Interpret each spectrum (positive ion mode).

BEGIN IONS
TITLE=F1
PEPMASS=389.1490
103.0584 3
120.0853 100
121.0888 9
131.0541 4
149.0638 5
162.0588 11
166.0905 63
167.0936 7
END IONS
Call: Tentative formulas, best first: C19H25N4OS2+ (100% of fragment height). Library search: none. Elutes at 54 s.

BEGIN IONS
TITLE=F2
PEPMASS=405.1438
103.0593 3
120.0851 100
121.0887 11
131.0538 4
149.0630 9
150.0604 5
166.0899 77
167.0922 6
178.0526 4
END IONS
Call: Tentative formulas, best first: C19H25N4O2S2+ (100% of fragment height). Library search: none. Elutes at 57 s.

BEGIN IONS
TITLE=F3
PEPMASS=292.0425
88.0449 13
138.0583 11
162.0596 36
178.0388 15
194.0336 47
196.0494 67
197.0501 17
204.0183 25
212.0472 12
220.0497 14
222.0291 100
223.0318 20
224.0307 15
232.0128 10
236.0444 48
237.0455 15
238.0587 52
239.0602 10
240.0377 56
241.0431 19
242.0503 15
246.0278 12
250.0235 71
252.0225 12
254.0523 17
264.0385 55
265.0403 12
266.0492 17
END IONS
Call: Reads as metal adduct ion. Elutes at 37 s.

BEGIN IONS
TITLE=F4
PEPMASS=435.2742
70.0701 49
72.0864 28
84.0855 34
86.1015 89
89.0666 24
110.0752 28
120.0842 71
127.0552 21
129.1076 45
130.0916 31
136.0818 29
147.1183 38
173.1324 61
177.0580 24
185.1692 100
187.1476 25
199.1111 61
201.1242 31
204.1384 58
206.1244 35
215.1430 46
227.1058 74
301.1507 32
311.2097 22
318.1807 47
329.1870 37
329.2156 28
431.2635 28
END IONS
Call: Small ions: 147.1183 C11H15+, 127.0552 C10H7+. No formula scored well. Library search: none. Elutes at 201 s.

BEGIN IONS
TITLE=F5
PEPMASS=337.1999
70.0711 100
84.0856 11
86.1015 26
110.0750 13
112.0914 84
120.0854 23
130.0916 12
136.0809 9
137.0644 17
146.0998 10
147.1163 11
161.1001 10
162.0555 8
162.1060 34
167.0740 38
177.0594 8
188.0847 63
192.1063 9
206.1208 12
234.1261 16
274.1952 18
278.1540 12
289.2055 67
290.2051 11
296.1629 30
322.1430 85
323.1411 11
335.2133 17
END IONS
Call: Probably not a sample metabolite as such: calcium adduct ion, CaC14H35NO3S+. Elutes at 189 s.

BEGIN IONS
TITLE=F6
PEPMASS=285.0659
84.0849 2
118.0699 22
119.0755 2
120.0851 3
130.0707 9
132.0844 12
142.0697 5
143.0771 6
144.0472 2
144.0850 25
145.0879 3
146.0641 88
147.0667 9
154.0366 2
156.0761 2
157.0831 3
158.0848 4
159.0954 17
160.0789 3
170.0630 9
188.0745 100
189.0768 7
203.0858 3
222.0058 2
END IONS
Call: Ion formula probably C11H14N2O5P+. Much of the strong signal is not assigned to this ion. Elutes at 89 s.

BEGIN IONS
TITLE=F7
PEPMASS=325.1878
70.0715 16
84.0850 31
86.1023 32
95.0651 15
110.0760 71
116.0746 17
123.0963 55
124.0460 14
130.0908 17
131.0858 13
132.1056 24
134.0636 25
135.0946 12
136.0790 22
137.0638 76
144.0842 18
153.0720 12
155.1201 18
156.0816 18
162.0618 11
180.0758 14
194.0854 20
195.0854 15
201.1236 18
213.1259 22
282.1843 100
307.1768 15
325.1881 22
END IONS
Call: Ion formula probably C15H25N4O4+. Another ion of the same compound would help confirm this. Much of the strong signal is not assigned to this ion. Elutes at 165 s.

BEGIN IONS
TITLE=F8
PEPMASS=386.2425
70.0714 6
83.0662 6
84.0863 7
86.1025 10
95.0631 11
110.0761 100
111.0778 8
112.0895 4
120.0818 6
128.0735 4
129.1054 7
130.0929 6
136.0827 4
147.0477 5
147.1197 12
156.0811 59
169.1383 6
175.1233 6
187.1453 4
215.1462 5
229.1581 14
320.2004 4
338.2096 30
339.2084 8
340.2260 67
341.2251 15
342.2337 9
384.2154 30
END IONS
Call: Ion formula probably C17H32N5O5+. Another ion of the same compound would help confirm this. Elutes at 176 s.

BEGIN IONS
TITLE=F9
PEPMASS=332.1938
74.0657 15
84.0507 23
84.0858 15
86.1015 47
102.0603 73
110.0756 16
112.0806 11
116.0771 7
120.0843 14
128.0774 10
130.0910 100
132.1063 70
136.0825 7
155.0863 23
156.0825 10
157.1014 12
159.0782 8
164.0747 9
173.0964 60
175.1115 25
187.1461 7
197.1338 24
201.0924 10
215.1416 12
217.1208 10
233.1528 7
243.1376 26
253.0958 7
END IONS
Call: No formula scored well. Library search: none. Elutes at 160 s.

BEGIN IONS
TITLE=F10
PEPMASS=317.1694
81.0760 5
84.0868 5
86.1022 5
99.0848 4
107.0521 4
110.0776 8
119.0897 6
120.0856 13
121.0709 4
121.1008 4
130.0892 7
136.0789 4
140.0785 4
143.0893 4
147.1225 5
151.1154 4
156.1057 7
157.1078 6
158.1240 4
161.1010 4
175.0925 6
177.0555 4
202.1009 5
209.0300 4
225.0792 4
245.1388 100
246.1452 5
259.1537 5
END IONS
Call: Tentative formulas, best first: C18H25N2OS+ (49% of fragment height). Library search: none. Elutes at 216 s.

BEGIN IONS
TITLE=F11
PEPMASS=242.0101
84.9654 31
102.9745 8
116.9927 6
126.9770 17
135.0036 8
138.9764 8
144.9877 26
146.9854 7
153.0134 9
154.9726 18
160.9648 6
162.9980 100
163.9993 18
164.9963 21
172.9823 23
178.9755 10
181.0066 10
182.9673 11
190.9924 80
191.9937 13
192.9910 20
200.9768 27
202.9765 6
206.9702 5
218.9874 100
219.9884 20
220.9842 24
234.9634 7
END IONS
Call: Reads as inorganic or metal-containing ion. Elutes at 19 s.

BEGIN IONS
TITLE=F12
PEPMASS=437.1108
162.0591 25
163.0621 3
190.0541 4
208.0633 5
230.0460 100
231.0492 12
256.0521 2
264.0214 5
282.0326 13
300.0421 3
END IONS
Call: No formula scored well. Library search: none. Elutes at 171 s.

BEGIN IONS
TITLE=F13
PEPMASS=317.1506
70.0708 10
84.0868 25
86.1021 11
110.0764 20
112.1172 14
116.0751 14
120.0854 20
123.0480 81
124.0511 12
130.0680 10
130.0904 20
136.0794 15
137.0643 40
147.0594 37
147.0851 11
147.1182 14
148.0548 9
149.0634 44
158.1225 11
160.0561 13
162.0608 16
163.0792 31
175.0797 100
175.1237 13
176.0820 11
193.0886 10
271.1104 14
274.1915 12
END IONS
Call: Ion formula probably C15H22N2NaO4+. Another ion of the same compound would help confirm this. Much of the strong signal is not assigned to this ion. Elutes at 196 s.

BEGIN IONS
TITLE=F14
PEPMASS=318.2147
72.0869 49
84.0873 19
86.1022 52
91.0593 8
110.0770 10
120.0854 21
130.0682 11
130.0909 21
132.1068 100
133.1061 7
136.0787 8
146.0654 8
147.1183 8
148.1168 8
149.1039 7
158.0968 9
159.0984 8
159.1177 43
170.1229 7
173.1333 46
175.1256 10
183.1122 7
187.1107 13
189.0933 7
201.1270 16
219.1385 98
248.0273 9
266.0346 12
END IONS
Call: Small ions: 147.1183 C11H15+. No formula scored well. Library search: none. Elutes at 191 s.

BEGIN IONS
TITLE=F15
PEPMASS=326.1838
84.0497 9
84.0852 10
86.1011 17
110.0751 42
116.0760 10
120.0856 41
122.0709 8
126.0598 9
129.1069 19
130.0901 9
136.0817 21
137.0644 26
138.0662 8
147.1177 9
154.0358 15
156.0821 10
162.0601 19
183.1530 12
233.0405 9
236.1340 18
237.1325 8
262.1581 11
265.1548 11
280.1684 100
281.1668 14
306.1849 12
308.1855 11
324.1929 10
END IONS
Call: Small ions: 156.0821 C11H10N+, 147.1177 C11H15+. No formula scored well. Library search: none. Elutes at 180 s.

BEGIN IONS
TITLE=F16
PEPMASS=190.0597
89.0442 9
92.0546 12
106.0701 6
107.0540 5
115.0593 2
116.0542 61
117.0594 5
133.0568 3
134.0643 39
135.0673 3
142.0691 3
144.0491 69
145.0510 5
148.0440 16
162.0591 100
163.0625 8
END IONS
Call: Probably not a sample metabolite as such: aluminium adduct ion, AlC10H11O2+. Elutes at 173 s.

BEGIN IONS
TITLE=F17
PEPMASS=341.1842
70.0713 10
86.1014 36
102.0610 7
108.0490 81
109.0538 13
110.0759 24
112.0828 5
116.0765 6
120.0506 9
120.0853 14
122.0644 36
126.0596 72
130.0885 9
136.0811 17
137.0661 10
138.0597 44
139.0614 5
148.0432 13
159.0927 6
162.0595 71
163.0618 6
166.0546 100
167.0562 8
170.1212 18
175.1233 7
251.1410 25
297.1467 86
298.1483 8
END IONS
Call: Ion formula probably C18H26N2NaO3+. Another ion of the same compound would help confirm this. Much of the strong signal is not assigned to this ion. Elutes at 186 s.

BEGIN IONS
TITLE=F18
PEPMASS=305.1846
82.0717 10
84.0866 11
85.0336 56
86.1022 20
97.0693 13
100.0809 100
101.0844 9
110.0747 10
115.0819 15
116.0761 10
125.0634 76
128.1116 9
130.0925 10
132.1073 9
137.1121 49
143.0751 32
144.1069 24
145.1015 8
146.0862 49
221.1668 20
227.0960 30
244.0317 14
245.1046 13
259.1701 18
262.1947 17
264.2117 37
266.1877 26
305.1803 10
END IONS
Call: No formula scored well. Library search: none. Elutes at 152 s.

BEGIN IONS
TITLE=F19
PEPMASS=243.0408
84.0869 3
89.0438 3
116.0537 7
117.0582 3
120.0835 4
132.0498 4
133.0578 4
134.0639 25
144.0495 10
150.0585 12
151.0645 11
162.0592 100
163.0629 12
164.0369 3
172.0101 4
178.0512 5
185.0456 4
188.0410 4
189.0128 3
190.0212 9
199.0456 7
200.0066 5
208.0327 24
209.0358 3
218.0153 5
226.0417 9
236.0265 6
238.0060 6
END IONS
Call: Ion formula probably C10H9ClN4Na+. Another ion of the same compound would help confirm this. Much of the strong signal is not assigned to this ion. Elutes at 52 s.

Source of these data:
Sample origin: Mus musculus
Mass spectrometer: impact
Latitude and longitude as deposited: 32.84 N, 117.26 W
Health: Chagas disease (infected)
Time: day 7 post-infection
Material: feces
Method: LC-MS C18 positive ESI, maXis Impact
Treatment: Trypanosoma cruzi infection (CL+Luc)
Extract: 50% methanol
Infection phase: post
